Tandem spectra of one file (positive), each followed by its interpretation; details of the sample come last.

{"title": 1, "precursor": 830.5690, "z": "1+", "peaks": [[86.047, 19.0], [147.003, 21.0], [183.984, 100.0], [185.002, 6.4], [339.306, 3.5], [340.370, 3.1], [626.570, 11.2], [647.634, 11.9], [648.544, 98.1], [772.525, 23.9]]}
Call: Ion formula probably C46H82NNaO8P+. This scan alone may not settle the call. RT = 24.8 min

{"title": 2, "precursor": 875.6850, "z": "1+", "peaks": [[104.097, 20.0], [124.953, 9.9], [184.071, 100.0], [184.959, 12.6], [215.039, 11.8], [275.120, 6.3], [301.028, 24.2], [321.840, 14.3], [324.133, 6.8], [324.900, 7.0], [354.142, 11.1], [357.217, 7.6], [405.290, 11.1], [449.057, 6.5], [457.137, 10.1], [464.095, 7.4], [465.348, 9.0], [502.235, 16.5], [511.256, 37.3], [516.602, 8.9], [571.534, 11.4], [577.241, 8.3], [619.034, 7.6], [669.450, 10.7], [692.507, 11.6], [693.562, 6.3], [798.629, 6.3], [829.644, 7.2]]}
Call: Ion formula probably C48H96N2O9P+. RT = 24.7 min

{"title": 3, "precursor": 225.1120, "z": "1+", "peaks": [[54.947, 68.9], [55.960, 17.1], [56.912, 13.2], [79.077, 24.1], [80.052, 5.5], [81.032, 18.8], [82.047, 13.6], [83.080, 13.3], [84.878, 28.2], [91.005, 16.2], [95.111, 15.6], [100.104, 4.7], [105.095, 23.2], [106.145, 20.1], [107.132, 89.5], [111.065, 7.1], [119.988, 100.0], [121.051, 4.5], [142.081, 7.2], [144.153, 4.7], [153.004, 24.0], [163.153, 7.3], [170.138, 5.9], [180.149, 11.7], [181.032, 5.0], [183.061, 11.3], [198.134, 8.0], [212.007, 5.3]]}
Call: Composition C12H17O4+; not identified further. This scan alone may not settle the call. Some main peaks are unassigned, so the spectrum may be mixed. RT = 24.7 min

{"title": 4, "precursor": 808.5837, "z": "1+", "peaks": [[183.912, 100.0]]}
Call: Ion formula probably C46H83NO8P+. This scan alone may not settle the call. Some main peaks are unassigned, so the spectrum may be mixed. RT = 24.7 min

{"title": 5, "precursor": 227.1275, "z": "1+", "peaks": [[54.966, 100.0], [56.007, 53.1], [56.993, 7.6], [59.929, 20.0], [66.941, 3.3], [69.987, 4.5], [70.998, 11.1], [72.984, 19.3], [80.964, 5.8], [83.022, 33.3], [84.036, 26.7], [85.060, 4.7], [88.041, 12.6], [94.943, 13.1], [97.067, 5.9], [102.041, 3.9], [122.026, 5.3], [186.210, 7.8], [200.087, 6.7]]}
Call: Ion formula probably C12H19O4+. This scan alone may not settle the call. Some main peaks are unassigned, so the spectrum may be mixed. RT = 24.8 min

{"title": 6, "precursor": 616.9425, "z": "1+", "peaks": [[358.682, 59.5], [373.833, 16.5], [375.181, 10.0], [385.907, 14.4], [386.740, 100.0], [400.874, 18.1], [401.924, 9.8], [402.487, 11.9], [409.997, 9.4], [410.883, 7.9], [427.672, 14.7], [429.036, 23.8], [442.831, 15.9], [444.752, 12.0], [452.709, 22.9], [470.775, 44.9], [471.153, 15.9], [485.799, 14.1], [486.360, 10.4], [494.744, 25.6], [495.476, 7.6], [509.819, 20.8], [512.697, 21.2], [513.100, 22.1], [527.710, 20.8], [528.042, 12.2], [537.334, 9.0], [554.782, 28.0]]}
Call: Reads as inorganic or metal-containing ion. Estimated probability 0.65. RT = 24.7 min

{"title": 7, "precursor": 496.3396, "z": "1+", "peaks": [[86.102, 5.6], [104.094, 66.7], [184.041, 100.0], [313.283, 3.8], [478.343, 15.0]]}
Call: Ion formula probably C24H51NO7P+. This scan alone may not settle the call. RT = 24.7 min

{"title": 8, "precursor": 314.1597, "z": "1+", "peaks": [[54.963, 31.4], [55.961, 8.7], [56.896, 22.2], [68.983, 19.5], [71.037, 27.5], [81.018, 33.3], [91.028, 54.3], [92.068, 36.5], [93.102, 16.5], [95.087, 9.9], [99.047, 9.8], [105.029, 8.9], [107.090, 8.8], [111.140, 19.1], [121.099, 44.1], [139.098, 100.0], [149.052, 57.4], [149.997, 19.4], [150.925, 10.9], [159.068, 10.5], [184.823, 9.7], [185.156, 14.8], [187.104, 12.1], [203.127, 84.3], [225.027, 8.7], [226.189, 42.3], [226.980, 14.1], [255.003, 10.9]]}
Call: Ion formula probably C15H24NO6+. Some main peaks are unassigned, so the spectrum may be mixed. RT = 24.7 min

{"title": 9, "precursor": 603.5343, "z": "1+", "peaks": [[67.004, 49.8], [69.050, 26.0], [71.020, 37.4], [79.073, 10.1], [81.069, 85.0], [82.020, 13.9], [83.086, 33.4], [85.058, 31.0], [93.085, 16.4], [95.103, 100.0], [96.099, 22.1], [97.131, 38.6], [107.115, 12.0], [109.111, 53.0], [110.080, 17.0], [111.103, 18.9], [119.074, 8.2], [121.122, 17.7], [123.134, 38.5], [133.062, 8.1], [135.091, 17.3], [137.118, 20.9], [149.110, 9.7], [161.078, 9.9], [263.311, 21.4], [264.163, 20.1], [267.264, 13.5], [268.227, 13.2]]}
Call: Ion formula probably C39H71O4+. Some main peaks are unassigned, so the spectrum may be mixed. RT = 24.8 min

{"title": 10, "precursor": 283.1649, "z": "1+", "peaks": [[54.904, 10.4], [87.998, 42.1], [142.050, 100.0, "C6H8NO3+"]]}
Call: Ion formula probably C14H23N2O4+. This scan alone may not settle the call. Estimated probability 0.73. RT = 24.7 min.
Candidates for C7H11NO2 [2M+H]+, with the chance of each: 1-morpholin-4-ylprop-2-en-1-one, C=CC(=O)N1CCOCC1: 0.24; none of these: 0.76

{"title": 11, "precursor": 796.5846, "z": "1+", "peaks": [[86.083, 12.6], [162.920, 13.0], [184.023, 100.0, "C7H6NO5+"], [198.137, 4.8], [737.558, 17.6]]}
Call: Ion formula probably C45H83NO8P+. RT = 24.7 min

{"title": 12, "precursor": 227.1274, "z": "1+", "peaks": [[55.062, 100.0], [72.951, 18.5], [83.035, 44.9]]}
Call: Ion formula probably C12H19O4+. This scan alone may not settle the call. Some main peaks are unassigned, so the spectrum may be mixed. RT = 24.7 min

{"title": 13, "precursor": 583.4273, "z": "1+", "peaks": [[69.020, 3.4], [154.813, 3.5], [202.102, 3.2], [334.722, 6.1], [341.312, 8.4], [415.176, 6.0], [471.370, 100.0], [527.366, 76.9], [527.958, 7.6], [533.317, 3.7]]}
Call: Ion formula probably C37H60O3P+. This scan alone may not settle the call. Some main peaks are unassigned, so the spectrum may be mixed. RT = 24.7 min

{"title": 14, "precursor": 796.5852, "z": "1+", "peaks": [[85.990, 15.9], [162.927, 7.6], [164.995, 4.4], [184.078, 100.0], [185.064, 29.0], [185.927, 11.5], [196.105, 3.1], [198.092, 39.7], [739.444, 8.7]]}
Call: Composition C45H83NO8P+; not identified further. Some main peaks are unassigned, so the spectrum may be mixed. RT = 24.8 min

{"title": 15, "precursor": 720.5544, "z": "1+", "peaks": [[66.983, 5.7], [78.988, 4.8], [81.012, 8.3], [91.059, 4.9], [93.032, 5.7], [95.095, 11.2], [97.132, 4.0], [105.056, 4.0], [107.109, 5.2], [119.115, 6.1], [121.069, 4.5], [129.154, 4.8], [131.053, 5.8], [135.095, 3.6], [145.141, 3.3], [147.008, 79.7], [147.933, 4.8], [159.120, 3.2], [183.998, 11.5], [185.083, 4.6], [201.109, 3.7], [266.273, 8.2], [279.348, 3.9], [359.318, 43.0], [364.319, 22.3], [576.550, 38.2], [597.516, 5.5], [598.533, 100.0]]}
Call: Ion formula probably C39H79NO8P+. This scan alone may not settle the call. RT = 24.7 min

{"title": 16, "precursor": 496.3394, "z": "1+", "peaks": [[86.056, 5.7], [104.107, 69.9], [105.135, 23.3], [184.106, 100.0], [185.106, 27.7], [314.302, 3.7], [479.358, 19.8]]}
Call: Composition C24H51NO7P+; not identified further. This scan alone may not settle the call. Some main peaks are unassigned, so the spectrum may be mixed. RT = 24.7 min

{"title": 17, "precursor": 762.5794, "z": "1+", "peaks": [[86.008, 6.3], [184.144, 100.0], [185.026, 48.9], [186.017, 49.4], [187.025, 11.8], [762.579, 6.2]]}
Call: Ion formula probably C45H81NO6P+. Another ion of the same compound would help confirm this. Estimated probability 0.67. RT = 24.8 min

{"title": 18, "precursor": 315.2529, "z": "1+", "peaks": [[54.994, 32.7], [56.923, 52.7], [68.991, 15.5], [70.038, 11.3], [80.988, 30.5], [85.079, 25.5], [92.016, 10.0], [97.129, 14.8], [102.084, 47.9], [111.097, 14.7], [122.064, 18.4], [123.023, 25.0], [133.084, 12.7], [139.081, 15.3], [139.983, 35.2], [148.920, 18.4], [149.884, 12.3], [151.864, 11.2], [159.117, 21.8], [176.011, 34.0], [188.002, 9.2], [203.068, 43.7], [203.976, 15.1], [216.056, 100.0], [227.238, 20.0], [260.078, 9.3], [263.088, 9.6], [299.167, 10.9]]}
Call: Ion formula probably C18H35O4+. Some main peaks are unassigned, so the spectrum may be mixed. RT = 24.7 min

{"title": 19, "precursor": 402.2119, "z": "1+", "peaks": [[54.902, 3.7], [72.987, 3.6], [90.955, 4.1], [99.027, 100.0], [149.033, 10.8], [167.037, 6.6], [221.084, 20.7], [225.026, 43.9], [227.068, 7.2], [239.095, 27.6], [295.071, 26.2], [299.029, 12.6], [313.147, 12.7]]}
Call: Ion formula probably C19H32NO8+. This scan alone may not settle the call. Some main peaks are unassigned, so the spectrum may be mixed. RT = 24.8 min

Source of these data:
Species: Homo sapiens
Acquired on: Orbitrap Eclipse
Study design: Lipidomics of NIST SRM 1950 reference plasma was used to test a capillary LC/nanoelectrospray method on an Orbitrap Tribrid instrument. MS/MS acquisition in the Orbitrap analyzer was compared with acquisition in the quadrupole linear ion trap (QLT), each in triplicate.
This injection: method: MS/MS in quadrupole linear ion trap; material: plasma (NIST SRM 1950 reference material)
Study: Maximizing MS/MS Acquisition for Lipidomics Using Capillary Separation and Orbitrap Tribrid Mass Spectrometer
